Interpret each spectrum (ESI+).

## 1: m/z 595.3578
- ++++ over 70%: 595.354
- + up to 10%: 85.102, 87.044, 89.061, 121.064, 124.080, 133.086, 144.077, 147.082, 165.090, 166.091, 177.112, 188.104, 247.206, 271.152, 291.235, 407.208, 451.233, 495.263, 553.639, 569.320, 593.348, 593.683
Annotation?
By mass alone: 89.061 C4H9O2+, 87.044 C4H7O2+, 85.102 C6H13+. Often a marker: 89.061 (polyethylene glycol unit); isomers are possible. Formula: undetermined. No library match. It comes off at 6.8 min.

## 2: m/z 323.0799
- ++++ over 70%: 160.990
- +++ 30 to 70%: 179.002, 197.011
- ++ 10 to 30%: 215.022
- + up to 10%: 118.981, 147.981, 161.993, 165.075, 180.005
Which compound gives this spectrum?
Likely metal adduct ion. It comes off at 4.6 min.

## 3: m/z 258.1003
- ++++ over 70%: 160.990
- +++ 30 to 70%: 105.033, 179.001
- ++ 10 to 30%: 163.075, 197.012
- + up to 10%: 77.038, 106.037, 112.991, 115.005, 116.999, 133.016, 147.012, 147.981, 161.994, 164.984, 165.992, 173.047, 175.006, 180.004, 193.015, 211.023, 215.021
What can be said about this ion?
Likely metal adduct ion. It comes off at 4.5 min.

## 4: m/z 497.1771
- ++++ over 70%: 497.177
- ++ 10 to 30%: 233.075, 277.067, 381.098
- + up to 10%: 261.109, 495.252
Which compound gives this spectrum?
Ion formula probably C25H30NaO9+. This scan alone may not settle the call. It comes off at 5.5 min.
Peaks:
  261.109: C13H18NaO4+
  277.067: C12H14NaO6+
  381.098: C19H18NaO7+ (C6H12O2 lost)
  497.177: C25H30NaO9+ (precursor)

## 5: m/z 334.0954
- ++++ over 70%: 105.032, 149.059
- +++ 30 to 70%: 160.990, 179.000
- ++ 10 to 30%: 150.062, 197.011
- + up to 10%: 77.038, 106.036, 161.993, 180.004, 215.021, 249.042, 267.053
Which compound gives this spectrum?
Tentative formulas, best first: C15H17N3O4P+ (score 0.11, explains 96%). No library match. It comes off at 6.0 min.

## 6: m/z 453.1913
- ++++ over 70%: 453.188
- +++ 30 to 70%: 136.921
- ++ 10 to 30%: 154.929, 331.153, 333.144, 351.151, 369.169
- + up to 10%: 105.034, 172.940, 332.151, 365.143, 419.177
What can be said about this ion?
Ion C24H30NaO7+, likely [M+Na]+ of C24H30O7; structure open. It comes off at 6.6 min.

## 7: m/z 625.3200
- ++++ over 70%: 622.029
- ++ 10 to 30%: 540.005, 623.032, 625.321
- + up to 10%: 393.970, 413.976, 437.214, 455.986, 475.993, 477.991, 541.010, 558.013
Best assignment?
Ion formula probably C30H50NaO12+. Another ion of the same compound would help confirm this. Some main peaks are unassigned, so the spectrum may be mixed. It comes off at 5.7 min.

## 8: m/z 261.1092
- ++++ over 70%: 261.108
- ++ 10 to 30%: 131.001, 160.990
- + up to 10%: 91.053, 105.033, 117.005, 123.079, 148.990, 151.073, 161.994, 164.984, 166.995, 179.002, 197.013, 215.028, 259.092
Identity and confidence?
The ion is C13H18NaO4+. Another ion of the same compound would help confirm this. It comes off at 4.6 min.

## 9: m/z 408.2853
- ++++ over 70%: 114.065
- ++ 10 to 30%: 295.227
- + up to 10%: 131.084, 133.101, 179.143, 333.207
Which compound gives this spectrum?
Tentative formulas, best first: C22H38N3O4+ (score 0.35, explains 100%). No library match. It comes off at 5.0 min.

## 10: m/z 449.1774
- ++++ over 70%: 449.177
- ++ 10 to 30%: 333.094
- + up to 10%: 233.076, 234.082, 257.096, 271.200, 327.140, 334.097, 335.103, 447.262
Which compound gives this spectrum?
Ion formula probably C21H30NaO9+. This scan alone may not settle the call. It comes off at 5.0 min.
Peaks:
  333.094: C15H18NaO7+ (C6H12O2 lost)
  449.177: C21H30NaO9+ (precursor)

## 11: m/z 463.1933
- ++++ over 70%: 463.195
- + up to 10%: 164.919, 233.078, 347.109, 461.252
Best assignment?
The ion is C22H32NaO9+. This scan alone may not settle the call. It comes off at 5.3 min.

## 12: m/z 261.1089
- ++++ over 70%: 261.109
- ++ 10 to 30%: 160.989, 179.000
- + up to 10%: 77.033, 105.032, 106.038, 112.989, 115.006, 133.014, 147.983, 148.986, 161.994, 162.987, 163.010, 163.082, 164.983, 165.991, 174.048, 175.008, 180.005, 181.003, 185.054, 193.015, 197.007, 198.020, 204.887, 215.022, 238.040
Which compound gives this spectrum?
Likely calcium adduct ion: CaC10H23NO2S+. It comes off at 4.5 min.

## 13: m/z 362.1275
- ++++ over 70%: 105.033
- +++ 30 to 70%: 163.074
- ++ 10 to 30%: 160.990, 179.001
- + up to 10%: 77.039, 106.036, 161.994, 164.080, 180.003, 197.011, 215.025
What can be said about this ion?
Tentative formulas, best first: C17H21N3O4P+ (score 0.09, explains 90%). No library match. It comes off at 6.5 min.

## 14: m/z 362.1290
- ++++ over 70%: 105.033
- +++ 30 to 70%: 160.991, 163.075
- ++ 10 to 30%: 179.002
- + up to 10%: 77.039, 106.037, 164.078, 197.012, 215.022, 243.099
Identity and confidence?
Formula: undetermined. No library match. It comes off at 6.7 min.

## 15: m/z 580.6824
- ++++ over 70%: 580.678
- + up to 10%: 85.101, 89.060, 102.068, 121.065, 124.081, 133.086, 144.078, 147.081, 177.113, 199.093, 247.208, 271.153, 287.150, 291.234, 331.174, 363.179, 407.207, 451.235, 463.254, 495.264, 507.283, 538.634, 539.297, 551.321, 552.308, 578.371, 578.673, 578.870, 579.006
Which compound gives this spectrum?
By mass alone: 89.060 C4H9O2+, 85.101 C6H13+. Often a marker: 89.060 (polyethylene glycol unit); isomers are possible. Formula: undetermined. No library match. It comes off at 6.8 min.

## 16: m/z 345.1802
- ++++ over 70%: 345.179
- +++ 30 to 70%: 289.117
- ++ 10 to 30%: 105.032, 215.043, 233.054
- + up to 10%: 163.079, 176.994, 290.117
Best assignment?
Ion C15H31NaO5P+, likely [M+Na]+ of C15H31O5P; structure open. It comes off at 6.4 min.
Peaks:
  215.043: C7H13NaO4P+ (C8H18O lost)
  233.054: C7H15NaO5P+ (C8H16 lost)
  289.117: C11H23NaO5P+ (C4H8 lost)
  345.179: C15H31NaO5P+ (precursor)
Candidates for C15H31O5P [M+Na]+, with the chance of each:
  butyl 3-dibutoxyphosphorylpropanoate, CCCCOC(=O)CCP(=O)(OCCCC)OCCCC 0.46
  butyl 2-dibutoxyphosphorylpropanoate, CCCCOC(=O)C(C)P(=O)(OCCCC)OCCCC 0.07
  other 0.47

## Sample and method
Organism or sample type: Homo sapiens
Instrument: maXis
Study design: Pregnant participants took a probiotic supplement intended to promote a vaginal microbiome associated with lower risk of spontaneous preterm birth. Vaginal swabs, rectal swabs and urine were collected before and after supplementation and profiled by untargeted LC-MS/MS.
Method: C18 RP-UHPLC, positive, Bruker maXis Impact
Material: vaginal swab
Treatment: before probiotic supplement
Clinical group: pregnant
Data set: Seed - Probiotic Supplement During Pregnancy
